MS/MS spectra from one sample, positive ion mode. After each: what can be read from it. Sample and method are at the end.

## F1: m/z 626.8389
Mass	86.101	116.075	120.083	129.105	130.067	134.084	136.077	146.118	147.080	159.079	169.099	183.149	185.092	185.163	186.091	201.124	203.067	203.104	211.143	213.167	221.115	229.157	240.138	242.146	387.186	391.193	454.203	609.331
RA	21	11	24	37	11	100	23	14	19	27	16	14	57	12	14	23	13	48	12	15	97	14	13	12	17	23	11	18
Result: Fragments with one fitting formula: 136.077 C8H10NO+. No formula scored well. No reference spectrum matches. Retention 4.1 min.

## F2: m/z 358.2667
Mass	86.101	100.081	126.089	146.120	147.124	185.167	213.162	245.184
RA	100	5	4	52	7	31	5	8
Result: Ion C18H36N3O4+, likely [M+H]+ of C18H35N3O4; structure open. Much of the strong signal is not assigned to this ion. Retention 4.1 min.

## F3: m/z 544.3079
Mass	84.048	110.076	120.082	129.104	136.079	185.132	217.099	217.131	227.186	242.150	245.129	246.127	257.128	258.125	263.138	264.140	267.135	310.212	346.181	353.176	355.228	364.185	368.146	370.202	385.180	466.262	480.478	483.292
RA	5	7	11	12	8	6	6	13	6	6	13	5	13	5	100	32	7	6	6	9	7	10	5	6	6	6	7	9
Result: Fragments with one fitting formula: 129.104 C6H13N2O+, 120.082 C8H10N+. No formula scored well. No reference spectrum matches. Retention 4.3 min.

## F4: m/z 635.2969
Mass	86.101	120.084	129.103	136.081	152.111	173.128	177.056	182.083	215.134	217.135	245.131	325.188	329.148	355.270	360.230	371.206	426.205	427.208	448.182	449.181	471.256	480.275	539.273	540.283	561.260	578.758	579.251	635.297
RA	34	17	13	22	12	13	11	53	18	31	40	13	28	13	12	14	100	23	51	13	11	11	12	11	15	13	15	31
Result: Tentative composition C24H43N8O12+. This spectrum alone may not be enough to confirm it. Estimated probability 0.63. Retention 4.3 min.
Peak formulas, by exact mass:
129.103: C6H13N2O+
173.128: C8H17N2O2+
177.056: C10H9O3+
182.083: C12H10N2+•
217.135: C13H17N2O+
355.270: C18H35N4O3+
360.230: C20H30N3O3+
480.275: C18H38N7O8+
540.283: C19H40N8O10+•
561.260: C21H37N8O10+
635.297: precursor

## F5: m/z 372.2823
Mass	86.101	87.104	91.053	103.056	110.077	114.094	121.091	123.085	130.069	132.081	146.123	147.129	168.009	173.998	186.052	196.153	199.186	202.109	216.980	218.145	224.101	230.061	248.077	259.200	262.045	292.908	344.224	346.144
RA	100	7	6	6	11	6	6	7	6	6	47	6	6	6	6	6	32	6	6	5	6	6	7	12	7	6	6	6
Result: Tentative composition C19H38N3O4+. A better scan would help confirm this. Much of the strong signal is not assigned to this ion. Retention 4.4 min.

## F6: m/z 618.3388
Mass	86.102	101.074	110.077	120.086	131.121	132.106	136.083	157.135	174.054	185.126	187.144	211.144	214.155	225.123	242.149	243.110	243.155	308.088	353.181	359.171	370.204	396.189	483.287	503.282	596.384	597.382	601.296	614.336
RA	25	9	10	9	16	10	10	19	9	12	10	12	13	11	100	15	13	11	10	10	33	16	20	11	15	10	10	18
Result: Fragments with one fitting formula: 157.135 C8H17N2O+. No formula scored well. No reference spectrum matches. Retention 4.4 min.

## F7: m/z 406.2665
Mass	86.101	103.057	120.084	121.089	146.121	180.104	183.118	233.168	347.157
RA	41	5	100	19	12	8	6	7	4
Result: Tentative composition C22H36N3O4+. Much of the strong signal is not assigned to this ion. Retention 4.6 min.

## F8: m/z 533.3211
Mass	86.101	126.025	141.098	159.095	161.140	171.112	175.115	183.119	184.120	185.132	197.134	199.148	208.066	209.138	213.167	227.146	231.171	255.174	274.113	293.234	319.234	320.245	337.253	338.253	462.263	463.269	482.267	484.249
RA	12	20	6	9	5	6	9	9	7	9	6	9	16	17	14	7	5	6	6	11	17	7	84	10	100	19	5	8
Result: Tentatively Taurocholic acid, CC(CCC(=O)NCCS(=O)(=O)O)C1CCC2C3C(O)CC4CC(O)CCC4(C)C3CC(O)C12C (C26H45NO7S, [M+NH4]+). Class: Steroids and steroid derivatives. Estimated probability 0.69. Retention 4.7 min.
Peak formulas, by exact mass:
126.025: C5H6N2S+•
159.095: C7H15N2S+
171.112: C8H15N2O2+
175.115: C9H19OS+
185.132: C14H17+
197.134: C15H17+
199.148: C15H19+
208.066: C7H14NO4S+
209.138: C9H21O5+
213.167: C13H25S+
227.146: C13H23OS+
231.171: C11H23N2O3+
255.174: C18H23O+
293.234: C15H33O5+
320.245: C16H34NO5+
Candidates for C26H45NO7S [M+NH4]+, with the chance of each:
Taurocholic acid, CC(CCC(=O)NCCS(=O)(=O)O)C1CCC2C3C(O)CC4CC(O)CCC4(C)C3CC(O)C12C, p=0.69
CC(CCC(=O)NCCS(=O)(=O)O)C1CCC2C3(O)CCC4CC(O)CCC4(C)C3CC(O)C12C, p=0.12
CC1CC(O)CC2CC(O)C3C(CC(O)C4(C)C(C(C)CCC(=O)NCCS(=O)(=O)O)CCC34)C12, p=0.04
not listed, p=0.15

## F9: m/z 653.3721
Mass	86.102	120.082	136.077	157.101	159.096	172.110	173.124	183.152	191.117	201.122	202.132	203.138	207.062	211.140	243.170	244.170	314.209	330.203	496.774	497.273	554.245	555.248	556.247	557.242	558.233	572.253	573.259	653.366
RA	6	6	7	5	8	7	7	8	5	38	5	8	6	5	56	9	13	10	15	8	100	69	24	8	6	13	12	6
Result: Fragments with one fitting formula: 136.077 C8H10NO+, 120.082 C8H10N+. No formula scored well. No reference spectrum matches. Retention 4.7 min.

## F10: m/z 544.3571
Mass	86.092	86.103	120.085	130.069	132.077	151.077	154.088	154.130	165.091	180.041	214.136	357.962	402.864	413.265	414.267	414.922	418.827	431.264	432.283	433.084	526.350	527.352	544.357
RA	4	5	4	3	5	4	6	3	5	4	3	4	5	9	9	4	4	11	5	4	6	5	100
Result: Tentative composition C30H51NNaO6+. Retention 5.6 min.

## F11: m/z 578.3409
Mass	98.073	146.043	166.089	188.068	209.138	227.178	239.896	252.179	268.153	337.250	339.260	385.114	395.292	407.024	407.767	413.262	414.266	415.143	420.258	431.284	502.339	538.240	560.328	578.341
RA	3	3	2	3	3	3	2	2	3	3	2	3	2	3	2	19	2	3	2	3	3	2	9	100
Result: Tentative composition C33H49NNaO6+. Retention 5.7 min.

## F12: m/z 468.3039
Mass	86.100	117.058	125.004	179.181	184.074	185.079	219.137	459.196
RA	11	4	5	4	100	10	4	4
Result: Composition C22H47NO7P+; not identified further. A better scan would help confirm this. Estimated probability 0.92. Retention 5.9 min.
Peak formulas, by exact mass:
184.074: C5H15NO4P+
219.137: C14H19O2+

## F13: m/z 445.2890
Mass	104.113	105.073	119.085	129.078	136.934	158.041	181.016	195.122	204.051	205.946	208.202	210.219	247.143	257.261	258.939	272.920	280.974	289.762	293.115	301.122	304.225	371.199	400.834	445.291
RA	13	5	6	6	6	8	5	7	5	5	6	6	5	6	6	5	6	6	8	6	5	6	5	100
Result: Composition C25H42NaO5+; not identified further. This ion alone may not settle the call. Retention 6.1 min.

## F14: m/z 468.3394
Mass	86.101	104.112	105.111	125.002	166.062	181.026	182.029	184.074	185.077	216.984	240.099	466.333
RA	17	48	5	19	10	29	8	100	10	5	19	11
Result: Tentatively the lipid LPC O-15:0 (C23H50NO6P, [M+H]+). Estimated probability 0.60. Retention 6.5 min.
Peak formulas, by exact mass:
166.062: C5H13NO3P+
181.026: C5H10O5P+
184.074: C5H15NO4P+
240.099: C8H19NO5P+

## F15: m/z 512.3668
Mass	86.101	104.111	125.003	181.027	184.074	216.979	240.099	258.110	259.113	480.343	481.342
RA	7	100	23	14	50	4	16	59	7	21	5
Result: Ion C25H55NO7P+, likely [M+H]+ of C25H54NO7P; structure open. Class: Glycerophospholipids. Estimated probability 0.98. Retention 6.7 min.
Peak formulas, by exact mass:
181.027: C5H10O5P+
184.074: C5H15NO4P+
240.099: C8H19NO5P+
258.110: C8H21NO6P+
480.343: C24H51NO6P+
Candidates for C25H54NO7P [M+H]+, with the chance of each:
1-O-(2-methoxyhexadecyl)-glycerol-3-phosphocholine, CCCCCCCCCCCCCCC(COCC(O)COP(=O)([O-])OCC[N+](C)(C)C)OC, p=0.23
CCCCCCCCCCCCCCCC(OC)OCC(O)COP(=O)([O-])OCC[N+](C)(C)C (in silico), p=0.13
not listed, p=0.64

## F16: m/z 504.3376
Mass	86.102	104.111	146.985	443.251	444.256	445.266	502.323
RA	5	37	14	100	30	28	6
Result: Composition C24H52NNaO6P+; not identified further. A better scan would help confirm this. Much of the strong signal is not assigned to this ion. Retention 6.8 min.

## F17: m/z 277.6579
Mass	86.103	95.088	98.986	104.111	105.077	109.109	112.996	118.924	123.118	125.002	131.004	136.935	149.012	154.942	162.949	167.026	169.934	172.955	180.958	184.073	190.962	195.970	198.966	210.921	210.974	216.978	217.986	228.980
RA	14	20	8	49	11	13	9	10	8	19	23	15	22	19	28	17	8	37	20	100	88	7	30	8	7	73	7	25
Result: Likely inorganic or metal-containing ion. Estimated probability 0.80. Retention 6.8 min.

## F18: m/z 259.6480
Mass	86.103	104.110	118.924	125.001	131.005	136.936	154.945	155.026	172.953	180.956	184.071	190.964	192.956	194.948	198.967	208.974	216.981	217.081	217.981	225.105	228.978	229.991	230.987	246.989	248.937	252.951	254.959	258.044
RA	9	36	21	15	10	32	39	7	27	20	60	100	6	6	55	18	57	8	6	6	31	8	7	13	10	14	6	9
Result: Likely inorganic or metal-containing ion. Estimated probability 0.80. Retention 6.8 min.

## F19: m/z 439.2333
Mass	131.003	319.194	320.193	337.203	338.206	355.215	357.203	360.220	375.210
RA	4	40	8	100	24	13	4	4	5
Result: Formula candidates: C21H35N4O4S+ (score 0.10, explains 87%). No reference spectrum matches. Retention 7.9 min.

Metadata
Sample origin: Mus musculus
MS platform: maXis 4G
Preparation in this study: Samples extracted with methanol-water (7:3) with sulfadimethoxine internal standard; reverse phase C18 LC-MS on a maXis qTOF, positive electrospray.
Study design: Mice were gavaged with vehicle or bile acids (glycocholic, taurocholic, a mix of novel phenylalanocholic, leucocholic and tyrosocholic acids, and PLT). Feces, blood and gut and liver tissues were sampled to follow bile acid metabolism and distribution.
Sample: extract: methanol-water (7:3); material: stomach; treatment: PLT bile acid gavage
Title: Bile acids gavage experiment
